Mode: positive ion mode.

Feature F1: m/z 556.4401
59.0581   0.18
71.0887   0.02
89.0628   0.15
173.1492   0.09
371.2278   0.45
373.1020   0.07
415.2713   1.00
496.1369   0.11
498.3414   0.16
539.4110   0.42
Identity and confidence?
Tentative composition C28H62NO9+. Observed at 85 s.

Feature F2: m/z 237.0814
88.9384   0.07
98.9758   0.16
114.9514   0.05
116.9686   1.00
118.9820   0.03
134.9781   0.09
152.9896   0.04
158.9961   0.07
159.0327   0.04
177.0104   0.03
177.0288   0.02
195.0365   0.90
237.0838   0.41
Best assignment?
Reads as calcium adduct ion (CaC8H21O3S+). Observed at 71 s.

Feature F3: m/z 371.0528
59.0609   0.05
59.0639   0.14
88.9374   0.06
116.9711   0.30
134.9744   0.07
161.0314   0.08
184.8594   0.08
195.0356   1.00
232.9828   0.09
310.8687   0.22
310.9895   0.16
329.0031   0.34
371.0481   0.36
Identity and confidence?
Reads as metal adduct ion. Observed at 74 s.

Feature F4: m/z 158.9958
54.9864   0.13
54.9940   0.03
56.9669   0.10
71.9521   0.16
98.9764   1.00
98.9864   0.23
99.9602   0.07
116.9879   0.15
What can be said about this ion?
Reads as inorganic or metal-containing ion. Observed at 76 s.

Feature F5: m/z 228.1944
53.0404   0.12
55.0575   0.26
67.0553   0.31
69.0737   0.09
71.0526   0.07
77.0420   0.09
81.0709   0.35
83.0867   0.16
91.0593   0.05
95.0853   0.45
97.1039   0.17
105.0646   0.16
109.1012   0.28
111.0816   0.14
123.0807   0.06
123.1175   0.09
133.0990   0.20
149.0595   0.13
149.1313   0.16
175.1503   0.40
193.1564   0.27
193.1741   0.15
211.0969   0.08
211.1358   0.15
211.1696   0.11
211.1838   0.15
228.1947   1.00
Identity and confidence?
Ion formula C13H26NO2+; adduct and structure open. This scan alone may not settle the call. Observed at 89 s.

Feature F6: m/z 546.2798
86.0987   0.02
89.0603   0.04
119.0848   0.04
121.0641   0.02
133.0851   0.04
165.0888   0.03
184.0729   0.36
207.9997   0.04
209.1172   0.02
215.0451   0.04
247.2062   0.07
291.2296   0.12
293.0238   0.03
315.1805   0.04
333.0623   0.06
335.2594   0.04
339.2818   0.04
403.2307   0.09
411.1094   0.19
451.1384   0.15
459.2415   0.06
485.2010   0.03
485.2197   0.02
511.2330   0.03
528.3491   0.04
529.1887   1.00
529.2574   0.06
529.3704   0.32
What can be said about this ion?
Tentative composition C24H46NNaO9P+. Another ion of the same compound would help confirm this. Observed at 83 s.

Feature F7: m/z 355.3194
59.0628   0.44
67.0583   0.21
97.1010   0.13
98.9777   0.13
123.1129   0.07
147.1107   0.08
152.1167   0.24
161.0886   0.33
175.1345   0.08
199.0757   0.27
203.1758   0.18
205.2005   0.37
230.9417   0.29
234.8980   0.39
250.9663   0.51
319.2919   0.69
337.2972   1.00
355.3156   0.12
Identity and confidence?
Tentative composition C22H43O3+. Another ion of the same compound would help confirm this. Observed at 76 s.

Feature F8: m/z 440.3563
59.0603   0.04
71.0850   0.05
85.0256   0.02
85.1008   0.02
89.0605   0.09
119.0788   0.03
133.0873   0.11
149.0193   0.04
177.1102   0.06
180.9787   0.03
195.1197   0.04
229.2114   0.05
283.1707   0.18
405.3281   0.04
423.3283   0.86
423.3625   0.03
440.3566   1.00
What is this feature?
Tentative composition C22H50NO7+. This scan alone may not settle the call. Observed at 69 s.

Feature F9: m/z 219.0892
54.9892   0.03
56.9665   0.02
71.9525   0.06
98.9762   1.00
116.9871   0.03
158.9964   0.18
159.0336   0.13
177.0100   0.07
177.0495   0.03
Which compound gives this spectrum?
Reads as metal adduct ion. Observed at 74 s.

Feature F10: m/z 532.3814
89.0596   0.03
121.0650   0.02 [C8H9O+]
133.0850   0.05
147.0775   0.01
165.0901   0.03 [C10H13O2+]
177.1119   0.03
209.1145   0.03
221.1401   0.01
233.1889   0.07 [C16H25O+]
277.2168   0.08 [C18H29O2+]
321.2436   0.05
359.2106   0.02
403.2330   0.12 [C20H35O8+ loss of C8H19N]
427.2908   0.01
473.2001   0.03
515.3568   0.43 [C28H51O8+ loss of NH3]
532.3832   1.00 [precursor]
Best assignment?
[M+NH4]+ of C28H50O8, probably CC(C)(C)CC(C)(C)c1ccc(OCCOCCOCCOCCOCCOCCOCCO)cc1. Class: Benzene and substituted derivatives. Observed at 70 s.
Ranked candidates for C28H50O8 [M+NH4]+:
CC(C)(C)CC(C)(C)c1ccc(OCCOCCOCCOCCOCCOCCOCCO)cc1 0.73
CCCCCC(C)(C)c1ccc(OCCOCCOCCOCCOCCOCCOCCO)cc1 0.03
something else 0.24

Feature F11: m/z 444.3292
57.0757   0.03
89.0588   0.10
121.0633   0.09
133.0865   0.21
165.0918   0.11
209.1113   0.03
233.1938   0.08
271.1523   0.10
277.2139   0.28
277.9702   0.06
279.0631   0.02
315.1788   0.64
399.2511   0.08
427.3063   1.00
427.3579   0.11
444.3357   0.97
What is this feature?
Candidate ion formulas, none certain: C24H46NO6+, score 0.87. Top candidate: [M+NH4]+ of C24H42O6. If C24H46NO6+: fragment formulas: 427.3063 C24H43O6+, 315.1788 C16H27O6+, 271.1523 C14H23O5+, 165.0918 C10H13O2+. Mass differences fit NH3 to 427.3063. Observed at 77 s.

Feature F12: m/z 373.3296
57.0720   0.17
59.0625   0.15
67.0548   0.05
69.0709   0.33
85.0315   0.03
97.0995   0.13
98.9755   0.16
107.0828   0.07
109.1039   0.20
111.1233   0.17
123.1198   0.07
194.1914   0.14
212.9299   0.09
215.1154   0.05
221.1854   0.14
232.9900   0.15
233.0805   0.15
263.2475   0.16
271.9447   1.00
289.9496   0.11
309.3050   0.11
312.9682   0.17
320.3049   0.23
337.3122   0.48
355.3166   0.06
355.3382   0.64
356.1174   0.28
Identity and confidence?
Tentative composition C22H45O4+. Observed at 79 s.

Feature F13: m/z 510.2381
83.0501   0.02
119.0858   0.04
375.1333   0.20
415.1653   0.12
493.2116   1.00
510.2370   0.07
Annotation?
Candidate ion formulas, none certain: C31H32N3O4+, score 0.22. Observed at 73 s.

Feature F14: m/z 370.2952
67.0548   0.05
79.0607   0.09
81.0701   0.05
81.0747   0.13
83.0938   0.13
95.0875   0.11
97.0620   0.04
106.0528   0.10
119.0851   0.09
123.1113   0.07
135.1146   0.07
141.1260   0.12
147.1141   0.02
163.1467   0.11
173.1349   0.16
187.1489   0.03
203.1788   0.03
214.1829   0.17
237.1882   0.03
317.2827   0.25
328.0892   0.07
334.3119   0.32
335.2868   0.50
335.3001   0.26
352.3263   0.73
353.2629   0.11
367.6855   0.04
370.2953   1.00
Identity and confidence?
Tentative composition C21H40NO4+. This spectrum alone may not be enough to confirm it. Much of the strong signal is not assigned to this ion. Observed at 84 s.

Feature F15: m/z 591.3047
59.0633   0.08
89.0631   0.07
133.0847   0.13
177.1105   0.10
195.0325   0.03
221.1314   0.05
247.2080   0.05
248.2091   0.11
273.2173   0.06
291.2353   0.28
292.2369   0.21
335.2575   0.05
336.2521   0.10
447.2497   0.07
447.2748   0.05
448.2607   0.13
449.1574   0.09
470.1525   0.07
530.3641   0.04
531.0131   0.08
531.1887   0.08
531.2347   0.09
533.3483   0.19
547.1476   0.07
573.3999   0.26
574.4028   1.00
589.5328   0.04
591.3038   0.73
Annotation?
Tentative composition C30H49NaO8P+. Another ion of the same compound would help confirm this. Observed at 86 s.

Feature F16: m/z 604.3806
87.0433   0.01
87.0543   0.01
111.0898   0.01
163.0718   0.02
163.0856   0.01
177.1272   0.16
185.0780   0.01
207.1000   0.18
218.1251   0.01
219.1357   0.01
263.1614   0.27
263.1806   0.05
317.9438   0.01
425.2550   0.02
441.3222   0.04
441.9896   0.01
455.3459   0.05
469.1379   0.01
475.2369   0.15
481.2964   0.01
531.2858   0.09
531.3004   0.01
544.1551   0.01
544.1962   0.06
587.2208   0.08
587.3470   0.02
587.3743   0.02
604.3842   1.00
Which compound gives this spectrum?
Ion formula C34H54NO8+; adduct and structure open. This scan alone may not settle the call. Observed at 70 s.

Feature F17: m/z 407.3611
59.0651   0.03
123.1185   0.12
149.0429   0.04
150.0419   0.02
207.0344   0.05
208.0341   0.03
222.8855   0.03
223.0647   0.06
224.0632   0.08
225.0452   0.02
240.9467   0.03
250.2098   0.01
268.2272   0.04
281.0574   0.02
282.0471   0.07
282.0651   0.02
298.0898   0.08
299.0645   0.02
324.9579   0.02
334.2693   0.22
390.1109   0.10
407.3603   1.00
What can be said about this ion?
Tentative composition C25H47N2O2+. Observed at 79 s.

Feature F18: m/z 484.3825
59.0614   0.02
69.0702   0.03
71.0877   0.05
85.1026   0.04
89.0598   0.10 [C4H9O2+]
133.0866   0.16 [C6H13O3+]
141.1646   0.04 [C10H21+]
175.0056   0.02
175.0154   0.04
177.1127   0.10 [C8H17O4+]
185.1964   0.04
229.2182   0.03
231.0726   0.10
273.2406   0.02
285.1797   0.05
290.2776   0.03
327.2011   0.18 [C14H31O8+ loss of C10H23N]
355.2043   0.26
411.2690   0.33
467.3552   0.71 [C24H51O8+ loss of NH3]
484.3810   1.00 [precursor]
Best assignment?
Tentatively CCCCCCCCCCOCCOCCOCCOCCOCCOCCOCCO or a related isomer (C24H50O8, [M+NH4]+). Class: Organooxygen compounds. This scan alone may not settle the call. Observed at 70 s.
Ranked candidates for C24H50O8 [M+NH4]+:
CCCCCCCCCCOCCOCCOCCOCCOCCOCCOCCO 0.52
CC(C)CCCCCCCOCCOCCOCCOCCOCCOCCOCCO 0.06
something else 0.42

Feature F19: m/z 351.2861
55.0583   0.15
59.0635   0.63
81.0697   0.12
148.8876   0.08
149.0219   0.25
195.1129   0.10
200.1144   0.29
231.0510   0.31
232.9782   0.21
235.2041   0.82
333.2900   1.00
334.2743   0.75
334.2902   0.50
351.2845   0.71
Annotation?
Ion formula C22H39O3+; adduct and structure open. This scan alone may not settle the call. Observed at 86 s.

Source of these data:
Organism: Mus musculus
Sample metadata: genotype: db/m control; method: positive ion mode; health: control; material: Sciatic Nerve
Project: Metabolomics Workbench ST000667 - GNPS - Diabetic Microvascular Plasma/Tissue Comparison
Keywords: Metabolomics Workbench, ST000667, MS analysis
